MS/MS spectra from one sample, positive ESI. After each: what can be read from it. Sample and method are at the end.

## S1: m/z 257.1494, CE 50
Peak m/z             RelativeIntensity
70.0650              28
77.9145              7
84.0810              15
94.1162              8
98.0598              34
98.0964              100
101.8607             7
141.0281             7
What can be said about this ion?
Ion C12H21N2O4+, likely [M+H]+ of C12H20N2O4; structure open. Class: Carboxylic acids and derivatives. RT 634 s.
Peaks:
- 70.0650: C4H8N+ (loss of C8H13NO4)
- 84.0810: C5H10N+ (loss of C7H11NO4)
- 98.0598: C5H8NO+ (loss of C7H13NO3)
- 98.0964: C6H12N+ (loss of C6H9NO4)
Possible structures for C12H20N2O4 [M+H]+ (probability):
- CCC(C)C(NC(=O)CN1CCCC1=O)C(=O)O 0.10
- CC(C)CC(NC(=O)C1CCCN1C=O)C(=O)O (in silico) 0.06
- CCC(C)C(NC(=O)C1CCCN1C=O)C(=O)O (in silico) 0.05
- CC(C)CC(NC(=O)CN1CCCC1=O)C(=O)O 0.03
- something else 0.76

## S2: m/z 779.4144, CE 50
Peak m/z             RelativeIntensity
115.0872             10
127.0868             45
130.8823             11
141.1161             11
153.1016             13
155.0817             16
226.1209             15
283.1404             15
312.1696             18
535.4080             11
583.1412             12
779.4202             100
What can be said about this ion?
By mass alone: 155.0817 C7H11N2O2+, 153.1016 C8H13N2O+, 127.0868 C6H11N2O+. No formula scored well. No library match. RT 672 s.

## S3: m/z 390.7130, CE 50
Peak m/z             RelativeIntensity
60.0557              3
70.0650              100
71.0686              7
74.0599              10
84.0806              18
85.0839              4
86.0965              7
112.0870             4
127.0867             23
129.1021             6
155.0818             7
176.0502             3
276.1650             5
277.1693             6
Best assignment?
By mass alone: 129.1021 C6H13N2O+, 127.0867 C6H11N2O+, 86.0965 C5H12N+, 84.0806 C5H10N+, 74.0599 C3H8NO+, 70.0650 C4H8N+. Possible markers: 84.0806 (lysine or pipecolate immonium), 70.0650 (proline immonium). No formula scored well. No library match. The spectrum may be mixed. RT 671 s.

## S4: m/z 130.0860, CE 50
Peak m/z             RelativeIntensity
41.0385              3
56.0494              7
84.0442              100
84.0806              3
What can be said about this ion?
[M+H]+ of C6H11NO2; best candidate, uncertain: Pipecolic acid, O=C(O)C1CCCCN1. Class: Carboxylic acids and derivatives. The spectrum may be mixed. RT 651 s.
Peaks:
- 56.0494: C3H6N+ (loss of C3H6O2)
- 84.0442: C4H6NO+ (loss of C2H6O)
Possible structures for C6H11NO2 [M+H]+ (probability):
- Pipecolic acid, O=C(O)C1CCCCN1 0.65
- something else 0.35

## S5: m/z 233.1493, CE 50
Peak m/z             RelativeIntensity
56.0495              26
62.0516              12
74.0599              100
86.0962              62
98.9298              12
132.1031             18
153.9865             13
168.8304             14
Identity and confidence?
Ion C10H21N2O4+, likely [M+H]+ of C10H20N2O4; structure open. RT 672 s.
Peaks:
- 56.0495: C3H6N+ (loss of C7H15NO4)
- 74.0599: C3H8NO+ (loss of C7H13NO3)
- 86.0962: C5H12N+ (loss of C5H9NO4)
Possible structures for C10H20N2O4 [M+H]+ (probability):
- Threonylleucine, CC(C)CC(NC(=O)C(N)C(C)O)C(=O)O 0.30
- Thr-Ile, CCC(C)C(NC(=O)C(N)C(C)O)C(=O)O 0.10
- something else 0.60

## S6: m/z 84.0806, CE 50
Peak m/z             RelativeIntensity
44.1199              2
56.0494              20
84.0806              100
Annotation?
Ion C5H10N+, likely [M+H]+ of C5H9N; structure open. A better scan would help confirm this. RT 645 s.
Peaks:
- 56.0494: C3H6N+ (loss of C2H4)
- 84.0806: C5H10N+ precursor
Possible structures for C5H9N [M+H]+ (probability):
- Pentanenitrile, CCCCC#N 0.31
- 2-Methylbutyronitrile, CCC(C)C#N 0.05
- something else 0.64

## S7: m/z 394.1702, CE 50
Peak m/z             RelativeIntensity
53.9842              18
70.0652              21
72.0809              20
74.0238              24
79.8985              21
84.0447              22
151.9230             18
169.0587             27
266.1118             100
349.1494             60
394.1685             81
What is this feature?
Mass differences fit CH3NO to 349.1494, C12H20O10 to 70.0652. By mass alone: 84.0447 C4H6NO+, 74.0238 C2H4NO2+, 72.0809 C4H10N+, 70.0652 C4H8N+. Possible markers: 84.0447 (glutamate or glutamine fragment), 70.0652 (proline immonium). No formula scored well. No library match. RT 629 s.

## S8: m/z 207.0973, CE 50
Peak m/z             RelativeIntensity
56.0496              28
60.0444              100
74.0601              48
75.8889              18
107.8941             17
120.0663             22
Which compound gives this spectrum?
[M+H]+ of C7H14N2O5; a weak lead is Serinylthreonine, CC(O)C(NC(=O)C(N)CO)C(=O)O or something close to it. Class: Carboxylic acids and derivatives. RT 677 s.
Peaks:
- 56.0496: C3H6N+ (loss of C4H9NO5)
- 60.0444: C2H6NO+ (loss of C5H9NO4)
- 74.0601: C3H8NO+ (loss of C4H7NO4)
- 120.0663: C4H10NO3+ (loss of C3H5NO2)
Possible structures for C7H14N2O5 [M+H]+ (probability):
- Serinylthreonine, CC(O)C(NC(=O)C(N)CO)C(=O)O 0.67
- something else 0.33

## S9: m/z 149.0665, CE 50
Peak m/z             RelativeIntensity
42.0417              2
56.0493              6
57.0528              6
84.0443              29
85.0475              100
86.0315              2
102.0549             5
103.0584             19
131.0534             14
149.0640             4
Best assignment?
By mass alone: 102.0549 C4H8NO2+, 84.0443 C4H6NO+, 56.0493 C3H6N+. Possible markers: 84.0443 (glutamate or glutamine fragment). No formula scored well. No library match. The spectrum may be mixed. RT 658 s.

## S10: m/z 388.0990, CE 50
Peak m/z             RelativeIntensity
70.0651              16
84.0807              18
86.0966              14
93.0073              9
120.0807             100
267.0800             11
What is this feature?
Ion C15H22N3O5S2+, likely [M+H]+ of C15H21N3O5S2; structure open. Class: Carboxylic acids and derivatives. A better scan would help confirm this. RT 654 s.
Peaks:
- 70.0651: C4H8N+
- 84.0807: C5H10N+
- 86.0966: C5H12N+
- 93.0073: C4HN2O+
- 120.0807: C8H10N+
- 267.0800: C12H15N2O3S+ (loss of C3H7NO2S)
Possible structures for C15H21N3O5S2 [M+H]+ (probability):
- NC(CSSCC(NC(=O)C(N)Cc1ccccc1)C(=O)O)C(=O)O (in silico) 0.18
- something else 0.82

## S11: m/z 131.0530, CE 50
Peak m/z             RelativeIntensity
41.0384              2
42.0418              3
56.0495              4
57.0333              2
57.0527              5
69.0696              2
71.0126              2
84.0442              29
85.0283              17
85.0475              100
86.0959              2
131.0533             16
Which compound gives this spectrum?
The ion is C5H8NO3+. The selected precursor is its M+1 isotope peak. RT 653 s.

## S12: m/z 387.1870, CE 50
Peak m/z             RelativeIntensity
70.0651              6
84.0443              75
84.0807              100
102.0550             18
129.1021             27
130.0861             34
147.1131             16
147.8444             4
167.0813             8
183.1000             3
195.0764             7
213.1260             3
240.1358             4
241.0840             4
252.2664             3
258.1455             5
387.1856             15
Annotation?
Ion C16H27N4O7+, likely [M+H-H2O]+ of C16H28N4O8; structure open. RT 675 s.
Peaks:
- 70.0651: C4H8N+
- 84.0443: C4H6NO+
- 84.0807: C5H10N+
- 102.0550: C4H8NO2+
- 129.1021: C6H13N2O+
- 130.0861: C6H12NO2+
- 147.1131: C6H15N2O2+
- 167.0813: C8H11N2O2+
- 195.0764: C9H11N2O3+ (loss of C7H16N2O4)
- 387.1856: C16H27N4O7+ precursor
Possible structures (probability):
- NCCCCC(NC(=O)C1CCC(=O)N1)C(=O)NC(CCC(=O)O)C(=O)O as [M+H]+ (in silico) 0.07
- PyroGlu-Glu-Lys, NCCCCC(NC(=O)C(CCC(=O)O)NC(=O)C1CCC(=O)N1)C(=O)O as [M+H]+ 0.04
- Glu-Lys-Glu, NCCCCC(NC(=O)C(N)CCC(=O)O)C(=O)NC(CCC(=O)O)C(=O)O as [M+H-H2O]+ 0.03
- something else 0.86

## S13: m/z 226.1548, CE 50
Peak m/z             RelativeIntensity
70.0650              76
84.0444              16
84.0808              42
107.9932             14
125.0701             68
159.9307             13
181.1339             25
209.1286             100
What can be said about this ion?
Ion C11H20N3O2+, likely [M+H]+ of C11H19N3O2; structure open. Class: Carboxylic acids and derivatives. RT 640 s.
Peaks:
- 70.0650: C4H8N+ (loss of C7H12N2O2)
- 84.0444: C4H6NO+ (loss of C7H14N2O)
- 84.0808: C5H10N+ (loss of C6H10N2O2)
- 125.0701: C6H9N2O+ (loss of C5H11NO)
- 181.1339: C10H17N2O+ (loss of CH3NO)
- 209.1286: C11H17N2O2+ (loss of NH3)
Possible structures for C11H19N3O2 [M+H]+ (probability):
- NCCCCC1NC(=O)C2CCCN2C1=O 0.30
- something else 0.70

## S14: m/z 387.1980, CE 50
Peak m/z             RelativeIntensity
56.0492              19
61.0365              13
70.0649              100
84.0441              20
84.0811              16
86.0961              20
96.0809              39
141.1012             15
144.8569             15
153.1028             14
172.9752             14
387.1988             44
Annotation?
By mass alone: 96.0809 C6H10N+, 86.0961 C5H12N+, 84.0811 C5H10N+, 84.0441 C4H6NO+, 70.0649 C4H8N+, 56.0492 C3H6N+. Possible markers: 86.0961 (leucine or isoleucine immonium), 84.0811 (lysine or pipecolate immonium), 84.0441 (glutamate or glutamine fragment). No formula scored well. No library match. RT 632 s.

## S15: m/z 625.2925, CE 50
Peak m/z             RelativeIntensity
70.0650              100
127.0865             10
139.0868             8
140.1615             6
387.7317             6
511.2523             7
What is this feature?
Best ion formula, uncertain: C26H41N8O10+. RT 638 s.
Peaks:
- 70.0650: C4H8N+
- 127.0865: C6H11N2O+
- 139.0868: C7H11N2O+

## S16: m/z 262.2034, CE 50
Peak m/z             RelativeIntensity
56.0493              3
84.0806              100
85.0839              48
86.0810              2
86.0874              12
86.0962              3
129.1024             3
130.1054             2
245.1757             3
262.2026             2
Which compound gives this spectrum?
[M+H]+ of C12H25N3O3; a weak lead is H-Lys-Leu-OH, CC(C)CC(NC(=O)C(N)CCCCN)C(=O)O or something close to it. The selected precursor is its M+2 isotope peak. RT 659 s.

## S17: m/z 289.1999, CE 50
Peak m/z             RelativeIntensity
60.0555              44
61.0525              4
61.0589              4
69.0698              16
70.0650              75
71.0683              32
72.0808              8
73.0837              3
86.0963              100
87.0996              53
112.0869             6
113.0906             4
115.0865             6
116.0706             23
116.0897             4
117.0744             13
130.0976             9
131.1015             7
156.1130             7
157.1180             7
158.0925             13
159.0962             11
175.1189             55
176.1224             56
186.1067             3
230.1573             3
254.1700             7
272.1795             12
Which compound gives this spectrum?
By mass alone: 158.0925 C6H12N3O2+, 156.1130 C7H14N3O+, 130.0976 C5H12N3O+, 115.0865 C5H11N2O+, 112.0869 C5H10N3+, 86.0963 C5H12N+, 72.0808 C4H10N+, 70.0650 C4H8N+, 69.0698 C5H9+. Possible markers: 86.0963 (leucine or isoleucine immonium), 70.0650 (proline immonium). No formula scored well. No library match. The spectrum may be mixed. RT 676 s.

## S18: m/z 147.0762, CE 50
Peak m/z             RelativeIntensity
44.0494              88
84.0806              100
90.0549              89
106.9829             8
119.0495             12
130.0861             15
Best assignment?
The ion is C5H11N2O3+. Class: Carboxylic acids and derivatives. RT 630 s.
Peaks:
- 44.0494: C2H6N+ (loss of C3H5NO3)
- 90.0549: C3H8NO2+ (loss of C2H3NO)

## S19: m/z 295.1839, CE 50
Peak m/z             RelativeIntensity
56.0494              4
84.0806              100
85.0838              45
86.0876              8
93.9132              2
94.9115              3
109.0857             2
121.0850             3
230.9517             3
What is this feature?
[M+H]+ of C15H23N3O3; a weak lead is Lysylphenylalanine, NCCCCC(N)C(=O)NC(Cc1ccccc1)C(=O)O or something close to it. Class: Carboxylic acids and derivatives. The selected precursor is its M+1 isotope peak. RT 660 s.

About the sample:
Source: Escherichia coli
Instrument: Thermo Orbitrap Exploris 240
Dose: 4x MIC
Strain: clinical isolate
Time: 2 h
Material: culture supernatant
Run details: timepoint: 2h; treatment: 4MIC CZA - 0MIC TGC
Project: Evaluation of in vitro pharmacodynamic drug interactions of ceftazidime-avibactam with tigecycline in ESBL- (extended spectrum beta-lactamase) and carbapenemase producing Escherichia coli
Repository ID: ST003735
